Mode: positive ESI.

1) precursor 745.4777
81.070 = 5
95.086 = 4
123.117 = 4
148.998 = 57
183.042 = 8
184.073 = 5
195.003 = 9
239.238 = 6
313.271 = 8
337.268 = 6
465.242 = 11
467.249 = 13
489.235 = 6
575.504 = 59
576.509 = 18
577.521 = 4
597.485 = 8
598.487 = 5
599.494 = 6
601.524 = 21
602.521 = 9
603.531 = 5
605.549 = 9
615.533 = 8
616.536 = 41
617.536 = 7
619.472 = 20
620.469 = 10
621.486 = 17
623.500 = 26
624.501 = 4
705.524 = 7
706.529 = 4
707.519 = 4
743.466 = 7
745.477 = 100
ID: Ion C41H71NaO8P+, likely [M+Na]+ of C41H71O8P; structure open. Class: Glycerophospholipids. This scan alone may not settle the call. (p = 0.83). Retention 10.4 min.
Peaks:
745.477: precursor
623.500: C39H68NaO4+
621.486: C39H66NaO4+
615.533: C40H71O4+
577.521: C37H69O4+
489.235: C25H39NaO6P+
465.242: C25H38O6P+
239.238: C16H31O+
195.003: C3H9NaO6P+
123.117: C9H15+
95.086: C7H11+
81.070: C6H9+
Structure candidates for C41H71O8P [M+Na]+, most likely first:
CCC=CCC=CCC=CCCCCCCCC(=O)OC(COC(=O)CCCCCCCC=CCC=CCCCCC)COP(=O)(O)OCC (0.30)
something else (0.70)

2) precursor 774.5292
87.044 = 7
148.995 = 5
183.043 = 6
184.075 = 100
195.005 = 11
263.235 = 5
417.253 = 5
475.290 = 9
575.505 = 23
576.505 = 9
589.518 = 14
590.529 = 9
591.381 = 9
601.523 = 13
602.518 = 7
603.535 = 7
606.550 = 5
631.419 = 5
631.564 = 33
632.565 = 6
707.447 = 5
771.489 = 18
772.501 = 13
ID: Ion C41H77NO10P+, likely [M+H]+ of C41H76NO10P; structure open. Class: Glycerophospholipids. (p = 0.81). Retention 10.5 min.
Peaks:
603.535: C39H71O4+
590.529: C34H73NO4P+
589.518: C38H69O4+
417.253: C25H38O3P+
263.235: C18H31O+
195.005: C5H8O6P+
184.075: C12H10NO+
183.043: C12H7O2+
87.044: C4H7O2+

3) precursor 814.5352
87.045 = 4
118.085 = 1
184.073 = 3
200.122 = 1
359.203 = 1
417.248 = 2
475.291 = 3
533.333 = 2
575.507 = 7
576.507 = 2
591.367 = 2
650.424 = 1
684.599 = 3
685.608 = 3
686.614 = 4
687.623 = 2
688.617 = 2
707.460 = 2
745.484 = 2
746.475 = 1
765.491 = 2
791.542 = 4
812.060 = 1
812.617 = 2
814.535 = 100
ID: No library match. No formula scored well. Losses from the precursor: C5H8 to 746.475. Small ions: 87.045 C4H7O2+. Retention 10.6 min.

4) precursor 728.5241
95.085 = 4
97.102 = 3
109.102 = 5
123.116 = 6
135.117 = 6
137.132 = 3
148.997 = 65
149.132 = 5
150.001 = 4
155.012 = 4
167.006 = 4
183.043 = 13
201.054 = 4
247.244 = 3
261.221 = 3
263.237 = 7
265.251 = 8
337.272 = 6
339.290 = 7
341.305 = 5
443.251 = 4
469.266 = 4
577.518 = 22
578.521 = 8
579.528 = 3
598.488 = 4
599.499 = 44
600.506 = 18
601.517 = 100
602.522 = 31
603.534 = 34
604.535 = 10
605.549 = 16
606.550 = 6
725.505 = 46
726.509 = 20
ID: Ion formula probably C40H75NO8P+. The call may need more than this one scan. (p = 0.70). Retention 10.9 min.
Peaks:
605.549: C39H73O4+
603.534: C39H71O4+
601.517: C39H69O4+
577.518: C37H69O4+
341.305: C21H41O3+
339.290: C21H39O3+
337.272: C21H37O3+
265.251: C18H33O+
263.237: C18H31O+
183.043: C12H7O2+
149.132: C11H17+
135.117: C10H15+
123.116: C9H15+
109.102: C8H13+

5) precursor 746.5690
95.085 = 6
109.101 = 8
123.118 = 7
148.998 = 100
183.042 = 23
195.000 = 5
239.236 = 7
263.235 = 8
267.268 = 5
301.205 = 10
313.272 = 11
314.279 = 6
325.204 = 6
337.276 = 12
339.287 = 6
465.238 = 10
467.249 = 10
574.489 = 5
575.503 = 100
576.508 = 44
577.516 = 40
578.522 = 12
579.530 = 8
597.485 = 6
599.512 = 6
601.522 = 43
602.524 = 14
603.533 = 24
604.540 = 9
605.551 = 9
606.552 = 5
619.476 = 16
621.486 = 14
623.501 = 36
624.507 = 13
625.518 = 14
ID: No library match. No formula scored well. Small ions: 109.101 C8H13+, 95.085 C7H11+. Retention 11.1 min.

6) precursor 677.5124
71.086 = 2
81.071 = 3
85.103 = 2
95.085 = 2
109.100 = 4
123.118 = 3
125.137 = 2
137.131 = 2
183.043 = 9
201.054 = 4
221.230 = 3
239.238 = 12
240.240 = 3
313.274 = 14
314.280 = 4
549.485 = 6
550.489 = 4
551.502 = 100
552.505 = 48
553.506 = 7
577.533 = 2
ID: Tentatively CCCCCCCCCCCCCCCCC(=O)OC(COC(=O)CCCCCCCCCCCCCC)COP(=O)(O)OCC or a related isomer (C37H73O8P, [M+H]+). Class: Glycerophospholipids. (p = 0.53). Retention 11.1 min.
Peaks:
551.502: C35H67O4+
549.485: C35H65O4+
313.274: C19H37O3+
239.238: C16H31O+
183.043: C12H7O2+
Structure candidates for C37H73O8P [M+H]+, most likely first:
1,2-dipalmitoyl-glycero-3-phosphoethanol, CCCCCCCCCCCCCCCC(=O)OCC(COP(=O)(O)OCC)OC(=O)CCCCCCCCCCCCCCC (0.30)
CCCCCCCCCCCCCCCC(=O)OCC(COP(=O)(O)CCO)OC(=O)CCCCCCCCCCCCCCC (0.08)
CCCCCCCCCCCCCCCCCCCC(=O)OC(COC(=O)CCCCCCCCCCC)COP(=O)(O)OCC (0.06)
CCCCCCCCCCCCCCCCC(=O)OC(COC(=O)CCCCCCCCCCCCCC)COP(=O)(O)OCC (0.05)
CCCCCCCCCCCCCCCCCCC(=O)OC(COC(=O)CCCCCCCCCCCC)COP(=O)(O)OCC (0.03)
something else (0.48)

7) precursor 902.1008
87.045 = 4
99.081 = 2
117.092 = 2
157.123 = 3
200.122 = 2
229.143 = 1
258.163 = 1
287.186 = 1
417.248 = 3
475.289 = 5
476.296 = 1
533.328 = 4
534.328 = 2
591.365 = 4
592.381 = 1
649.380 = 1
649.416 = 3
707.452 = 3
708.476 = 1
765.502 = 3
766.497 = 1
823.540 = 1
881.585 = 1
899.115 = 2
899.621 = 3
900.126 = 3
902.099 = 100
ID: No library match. No formula scored well. Small ions: 157.123 C9H17O2+, 117.092 C6H13O2+, 99.081 C6H11O+, 87.045 C4H7O2+. Retention 11.1 min.

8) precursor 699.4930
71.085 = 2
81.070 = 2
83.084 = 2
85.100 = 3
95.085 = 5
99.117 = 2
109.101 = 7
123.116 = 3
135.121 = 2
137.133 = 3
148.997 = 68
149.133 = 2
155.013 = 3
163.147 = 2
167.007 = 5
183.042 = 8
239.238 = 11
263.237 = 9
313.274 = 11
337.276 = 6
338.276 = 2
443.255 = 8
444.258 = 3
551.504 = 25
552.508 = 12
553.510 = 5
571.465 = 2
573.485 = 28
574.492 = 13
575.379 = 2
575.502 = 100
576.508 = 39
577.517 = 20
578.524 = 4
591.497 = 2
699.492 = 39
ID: Ion formula probably C37H73NaO8P+. (p = 0.57). Retention 11.5 min.
Peaks:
699.492: precursor
577.517: C35H70NaO4+
573.485: C35H66NaO4+
443.255: C21H41NaO6P+
313.274: C19H37O3+
263.237: C18H31O+
239.238: C16H31O+
167.007: C2H9NaO5P+
109.101: C8H13+
95.085: C7H11+
Structure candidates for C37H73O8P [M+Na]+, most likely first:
1,2-dipalmitoyl-glycero-3-phosphoethanol, CCCCCCCCCCCCCCCC(=O)OCC(COP(=O)(O)OCC)OC(=O)CCCCCCCCCCCCCCC (0.24)
CCCCCCCCCCCCCCCC(=O)OCC(COP(=O)(OC)OC)OC(=O)CCCCCCCCCCCCCCC (0.18)
something else (0.58)

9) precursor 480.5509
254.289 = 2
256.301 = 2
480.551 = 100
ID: The ion is C33H70N+. (p = 0.99). Retention 11.6 min.
Peaks:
480.551: precursor
256.301: C17H38N+
Structure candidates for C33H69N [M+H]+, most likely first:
N-hexadecyl-N-methylhexadecan-1-amine, CCCCCCCCCCCCCCCCN(C)CCCCCCCCCCCCCCCC (0.16)
N-methyl-N-(14-methylpentadecyl)hexadecan-1-amine, CCCCCCCCCCCCCCCCN(C)CCCCCCCCCCCCCC(C)C (0.03)
something else (0.81)

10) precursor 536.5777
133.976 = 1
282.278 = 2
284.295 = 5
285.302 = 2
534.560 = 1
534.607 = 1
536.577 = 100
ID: Tentatively N-octadecyloctadecanamide, CCCCCCCCCCCCCCCCCCNC(=O)CCCCCCCCCCCCCCCCC or a related isomer (C36H73NO, [M+H]+). (p = 0.64). Retention 11.7 min.
Peaks:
536.577: precursor
284.295: C18H38NO+
282.278: C18H36NO+
Structure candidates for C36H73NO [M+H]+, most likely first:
N-octadecyloctadecanamide, CCCCCCCCCCCCCCCCCCNC(=O)CCCCCCCCCCCCCCCCC (0.64)
16-methyl-N-(16-methylheptadecyl)heptadecanamide, CC(C)CCCCCCCCCCCCCCCNC(=O)CCCCCCCCCCCCCCC(C)C (0.04)
something else (0.32)

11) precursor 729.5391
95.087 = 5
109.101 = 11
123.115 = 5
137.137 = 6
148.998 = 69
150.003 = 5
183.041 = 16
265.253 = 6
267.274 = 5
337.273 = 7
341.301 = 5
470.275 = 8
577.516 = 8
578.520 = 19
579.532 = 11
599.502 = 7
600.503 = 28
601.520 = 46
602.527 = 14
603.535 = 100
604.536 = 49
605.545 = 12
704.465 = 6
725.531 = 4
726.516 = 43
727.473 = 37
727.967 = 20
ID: Ion C41H78O8P+, likely [M+H]+ of C41H77O8P; structure open. Class: Glycerophospholipids. (p = 0.94). Retention 11.8 min.
Peaks:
603.535: C39H71O4+
602.527: C39H70O4+•
601.520: C39H69O4+
599.502: C39H67O4+
579.532: C37H71O4+
577.516: C37H69O4+
337.273: C21H37O3+
265.253: C18H33O+
183.041: C5H12O5P+
109.101: C8H13+
95.087: C7H11+
Structure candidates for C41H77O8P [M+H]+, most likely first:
CCCCCC=CCC=CCCCCCCCC(=O)OC(COC(=O)CCCCCCCCCCCCCCCCC)COP(=O)(O)OCC (0.30)
something else (0.70)

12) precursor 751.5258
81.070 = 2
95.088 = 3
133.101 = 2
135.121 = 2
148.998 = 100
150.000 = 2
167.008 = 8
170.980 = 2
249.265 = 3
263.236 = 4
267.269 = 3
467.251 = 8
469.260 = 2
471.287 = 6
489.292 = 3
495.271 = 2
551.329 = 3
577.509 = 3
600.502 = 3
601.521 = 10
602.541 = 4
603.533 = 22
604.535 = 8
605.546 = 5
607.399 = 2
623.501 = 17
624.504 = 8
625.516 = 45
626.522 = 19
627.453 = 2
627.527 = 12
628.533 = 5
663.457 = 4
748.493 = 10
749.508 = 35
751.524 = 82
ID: Ion C41H77NaO8P+, likely [M+Na]+ of C41H77O8P; structure open. Class: Glycerophospholipids. (p = 0.96). Retention 11.8 min.
Peaks:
751.524: precursor
601.521: C39H69O4+
467.251: C23H41NaO6P+
167.008: C2H9NaO5P+
Structure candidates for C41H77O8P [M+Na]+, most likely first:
CCCCCCCCC=CCCCCCCCC(=O)OCC(COP(=O)(O)OCC)OC(=O)CCCCCCCC=CCCCCCCCC (0.30)
CCCCCCCCC=CCCCCCCCC(=O)OCC(COP(=O)(OC)OC)OC(=O)CCCCCCCC=CCCCCCCCC (0.07)
something else (0.63)

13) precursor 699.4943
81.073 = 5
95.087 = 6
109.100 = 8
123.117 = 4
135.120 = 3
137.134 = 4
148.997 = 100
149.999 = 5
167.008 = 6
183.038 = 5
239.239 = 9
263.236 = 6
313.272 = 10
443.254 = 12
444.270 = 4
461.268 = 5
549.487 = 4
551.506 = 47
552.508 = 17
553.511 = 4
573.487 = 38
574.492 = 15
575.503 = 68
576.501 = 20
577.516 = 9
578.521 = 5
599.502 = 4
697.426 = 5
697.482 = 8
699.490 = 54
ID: Ion C37H73NaO8P+, likely [M+Na]+ of C37H73O8P; structure open. (p = 0.71). Retention 12.1 min.
Peaks:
699.490: precursor
577.516: C35H70NaO4+
573.487: C35H66NaO4+
551.506: C35H67O4+
461.268: C23H42O7P+
443.254: C21H41NaO6P+
313.272: C19H37O3+
167.008: C2H9NaO5P+
109.100: C8H13+
95.087: C7H11+
Structure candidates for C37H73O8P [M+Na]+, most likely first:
1,2-dipalmitoyl-glycero-3-phosphoethanol, CCCCCCCCCCCCCCCC(=O)OCC(COP(=O)(O)OCC)OC(=O)CCCCCCCCCCCCCCC (0.30)
CCCCCCCCCCCCCCCC(=O)OCC(COP(=O)(OC)OC)OC(=O)CCCCCCCCCCCCCCC (0.13)
CCCCCCCCCCCCCCCC(=O)OCC(COP(=O)(O)CCO)OC(=O)CCCCCCCCCCCCCCC (0.10)
something else (0.47)

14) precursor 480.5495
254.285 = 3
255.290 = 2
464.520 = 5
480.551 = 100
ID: Ion formula probably C33H70N+. (p = 0.65). Retention 12.1 min.
Peaks:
480.551: precursor
464.520: C32H66N+ (loss of CH4)
254.285: C17H36N+

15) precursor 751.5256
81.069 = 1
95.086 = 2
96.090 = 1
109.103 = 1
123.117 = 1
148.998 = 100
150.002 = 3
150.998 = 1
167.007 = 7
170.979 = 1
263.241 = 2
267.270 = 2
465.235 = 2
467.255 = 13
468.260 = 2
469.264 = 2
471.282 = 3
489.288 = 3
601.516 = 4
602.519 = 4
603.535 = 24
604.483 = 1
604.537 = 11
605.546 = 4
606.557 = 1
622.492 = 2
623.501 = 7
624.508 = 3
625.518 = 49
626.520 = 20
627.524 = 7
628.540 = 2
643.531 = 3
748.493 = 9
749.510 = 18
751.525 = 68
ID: Ion C41H77NaO8P+, likely [M+Na]+ of C41H77O8P; structure open. Class: Glycerophospholipids. (p = 0.98). Retention 12.4 min.
Peaks:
751.525: precursor
467.255: C23H41NaO6P+
167.007: C2H9NaO5P+
Structure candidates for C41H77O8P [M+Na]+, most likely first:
CCCCCCCCC=CCCCCCCCC(=O)OCC(COP(=O)(O)OCC)OC(=O)CCCCCCCC=CCCCCCCCC (0.30)
CCCCCCCCC=CCCCCCCCC(=O)OCC(COP(=O)(OC)OC)OC(=O)CCCCCCCC=CCCCCCCCC (0.07)
something else (0.63)

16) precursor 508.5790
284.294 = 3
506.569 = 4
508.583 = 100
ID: Ion formula probably C35H74N+. This scan alone may not settle the call. Retention 12.5 min.

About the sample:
Mass spectrometer: maXis
Method: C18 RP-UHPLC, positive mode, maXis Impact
Run type: blank
Study: GFOP - Food - Plate12 fruit vegetable
Tags: Global FoodOmics, food, fruit, vegetable, GFOP, metabolome
MassIVE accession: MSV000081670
